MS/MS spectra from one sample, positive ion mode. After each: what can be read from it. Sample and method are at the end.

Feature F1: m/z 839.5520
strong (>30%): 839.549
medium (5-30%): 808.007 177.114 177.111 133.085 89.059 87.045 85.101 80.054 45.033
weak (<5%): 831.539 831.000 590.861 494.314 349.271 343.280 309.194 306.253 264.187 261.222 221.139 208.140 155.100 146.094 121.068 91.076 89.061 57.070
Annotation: Small ions: 91.076 C4H11O2+, 89.059 C4H9O2+, 57.070 C4H9+, 45.033 C2H5O+.

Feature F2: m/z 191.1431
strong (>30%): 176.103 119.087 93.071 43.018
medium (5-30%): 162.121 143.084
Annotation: Tentative composition C13H19O+.

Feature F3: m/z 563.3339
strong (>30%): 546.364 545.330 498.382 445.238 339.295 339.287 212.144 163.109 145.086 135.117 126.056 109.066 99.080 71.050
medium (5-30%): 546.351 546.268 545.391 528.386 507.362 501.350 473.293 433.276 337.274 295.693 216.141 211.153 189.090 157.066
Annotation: Small ions: 145.086 C7H13O3+, 135.117 C10H15+, 99.080 C6H11O+.

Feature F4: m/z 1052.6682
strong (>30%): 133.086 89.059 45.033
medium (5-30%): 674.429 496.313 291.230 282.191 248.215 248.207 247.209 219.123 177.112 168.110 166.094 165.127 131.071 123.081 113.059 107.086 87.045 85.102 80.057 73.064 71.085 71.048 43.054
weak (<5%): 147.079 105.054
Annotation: Small ions: 133.086 C6H13O3+, 89.059 C4H9O2+, 73.064 C4H9O+, 71.085 C5H11+, 45.033 C2H5O+, 43.054 C3H7+.

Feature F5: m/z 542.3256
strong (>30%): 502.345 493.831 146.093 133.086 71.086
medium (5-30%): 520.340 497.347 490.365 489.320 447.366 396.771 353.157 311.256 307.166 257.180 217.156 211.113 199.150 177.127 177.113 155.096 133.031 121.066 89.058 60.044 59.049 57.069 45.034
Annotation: Small ions: 133.086 C6H13O3+, 71.086 C5H11+, 60.044 C2H6NO+, 59.049 C3H7O+.

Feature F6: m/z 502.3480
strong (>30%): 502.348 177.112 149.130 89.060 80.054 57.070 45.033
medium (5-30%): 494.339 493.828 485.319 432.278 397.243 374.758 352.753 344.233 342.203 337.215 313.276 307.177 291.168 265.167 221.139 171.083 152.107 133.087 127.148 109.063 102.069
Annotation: Small ions: 152.107 C9H14NO+, 127.148 C9H19+, 89.060 C4H9O2+, 57.070 C4H9+, 45.033 C2H5O+.

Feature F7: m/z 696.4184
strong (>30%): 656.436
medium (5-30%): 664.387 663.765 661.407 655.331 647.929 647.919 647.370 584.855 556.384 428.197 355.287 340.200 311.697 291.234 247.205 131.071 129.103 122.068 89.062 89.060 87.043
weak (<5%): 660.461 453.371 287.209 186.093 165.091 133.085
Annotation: Small ions: 131.071 C6H11O3+, 129.103 C6H13N2O+, 89.060 C4H9O2+.

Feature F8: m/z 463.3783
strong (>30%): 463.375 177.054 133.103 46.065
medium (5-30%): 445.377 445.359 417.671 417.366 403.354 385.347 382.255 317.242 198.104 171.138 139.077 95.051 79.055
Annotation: Small ions: 171.138 C10H19O2+, 79.055 C6H7+, 46.065 C2H8N+.

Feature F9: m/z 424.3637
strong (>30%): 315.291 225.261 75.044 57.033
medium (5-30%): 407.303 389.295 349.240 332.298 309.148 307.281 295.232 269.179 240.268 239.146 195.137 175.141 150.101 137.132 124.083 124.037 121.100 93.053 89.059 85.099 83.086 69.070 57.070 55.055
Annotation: Small ions: 137.132 C10H17+, 89.059 C4H9O2+, 75.044 C3H7O2+, 69.070 C5H9+, 57.070 C4H9+.

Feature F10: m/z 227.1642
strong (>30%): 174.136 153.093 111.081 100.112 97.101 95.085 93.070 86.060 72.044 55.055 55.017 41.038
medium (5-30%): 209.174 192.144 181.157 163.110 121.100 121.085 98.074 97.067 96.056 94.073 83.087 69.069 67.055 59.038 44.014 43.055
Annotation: Tentative composition C13H23O3+.
Peak formulas, by exact mass: 41.038 C3H5+ (loss of C10H18O3) | 43.055 C3H7+ (loss of C10H16O3) | 55.017 C3H3O+ (loss of C10H20O2) | 55.055 C4H7+ (loss of C9H16O3) | 67.055 C5H7+ (loss of C8H16O3) | 93.070 C7H9+ (loss of C6H14O3) | 95.085 C7H11+ (loss of C6H12O3) | 97.101 C7H13+ (loss of C6H10O3) | 111.081 C7H11O+ (loss of C6H12O2) | 121.085 C5H13O3+ (loss of C8H10) | 121.100 C9H13+ (loss of C4H10O3)
Chance of each structure for C13H24O4 [M+H-H2O]+: Brassylic acid, O=C(O)CCCCCCCCCCCC(=O)O, p=0.10 | something else, p=0.90

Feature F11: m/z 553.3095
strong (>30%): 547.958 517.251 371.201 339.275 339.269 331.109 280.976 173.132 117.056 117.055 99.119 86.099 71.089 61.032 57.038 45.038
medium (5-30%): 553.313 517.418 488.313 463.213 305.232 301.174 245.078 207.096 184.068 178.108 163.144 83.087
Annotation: Small ions: 163.144 C7H19N2O2+, 117.055 C5H9O3+.

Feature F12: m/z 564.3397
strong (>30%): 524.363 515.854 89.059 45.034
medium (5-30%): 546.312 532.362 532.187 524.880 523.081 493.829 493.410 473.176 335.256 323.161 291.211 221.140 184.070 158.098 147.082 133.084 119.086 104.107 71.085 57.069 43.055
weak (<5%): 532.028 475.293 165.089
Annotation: Small ions: 104.107 C5H14NO+, 89.059 C4H9O2+, 71.085 C5H11+, 45.034 C2H5O+, 43.055 C3H7+.

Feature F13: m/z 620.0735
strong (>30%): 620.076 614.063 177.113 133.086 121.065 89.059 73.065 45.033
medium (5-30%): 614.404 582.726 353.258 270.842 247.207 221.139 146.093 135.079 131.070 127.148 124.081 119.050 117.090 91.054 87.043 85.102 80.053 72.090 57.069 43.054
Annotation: Small ions: 146.093 C5H12N3O2+, 133.086 C6H13O3+, 131.070 C6H11O3+, 127.148 C9H19+, 121.065 C8H9O+, 91.054 C7H7+, 89.059 C4H9O2+, 73.065 C4H9O+, 45.033 C2H5O+, 43.054 C3H7+.

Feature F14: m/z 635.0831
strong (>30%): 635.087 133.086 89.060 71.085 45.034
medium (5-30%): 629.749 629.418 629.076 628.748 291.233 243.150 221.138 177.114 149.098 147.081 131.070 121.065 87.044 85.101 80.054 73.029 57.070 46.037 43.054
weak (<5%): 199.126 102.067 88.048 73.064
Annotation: Small ions: 133.086 C6H13O3+, 131.070 C6H11O3+, 121.065 C8H9O+, 89.060 C4H9O2+, 85.101 C6H13+, 71.085 C5H11+, 57.070 C4H9+, 45.034 C2H5O+, 43.054 C3H7+.

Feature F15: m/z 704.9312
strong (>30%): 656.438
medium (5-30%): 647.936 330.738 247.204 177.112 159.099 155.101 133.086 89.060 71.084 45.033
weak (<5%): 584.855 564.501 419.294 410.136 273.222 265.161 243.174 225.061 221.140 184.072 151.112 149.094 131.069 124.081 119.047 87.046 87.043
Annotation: Small ions: 133.086 C6H13O3+, 89.060 C4H9O2+, 45.033 C2H5O+.

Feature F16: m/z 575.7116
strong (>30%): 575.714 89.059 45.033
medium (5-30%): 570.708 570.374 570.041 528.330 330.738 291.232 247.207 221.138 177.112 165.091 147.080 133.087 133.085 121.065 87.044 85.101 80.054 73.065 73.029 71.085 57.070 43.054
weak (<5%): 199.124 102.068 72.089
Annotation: Small ions: 165.091 C10H13O2+, 147.080 C10H11O+, 133.085 C6H13O3+, 121.065 C8H9O+, 89.059 C4H9O2+, 87.044 C4H7O2+, 85.101 C6H13+, 73.065 C4H9O+, 73.029 C3H5O2+, 71.085 C5H11+, 57.070 C4H9+, 45.033 C2H5O+, 43.054 C3H7+.

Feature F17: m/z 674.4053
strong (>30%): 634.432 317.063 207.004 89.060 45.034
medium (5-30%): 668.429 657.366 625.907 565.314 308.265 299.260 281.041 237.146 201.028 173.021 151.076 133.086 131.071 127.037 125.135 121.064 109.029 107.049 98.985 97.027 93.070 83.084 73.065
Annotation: Small ions: 151.076 C9H11O2+, 133.086 C6H13O3+, 109.029 C6H5O2+, 107.049 C7H7O+, 93.070 C7H9+, 89.060 C4H9O2+, 73.065 C4H9O+, 45.034 C2H5O+.
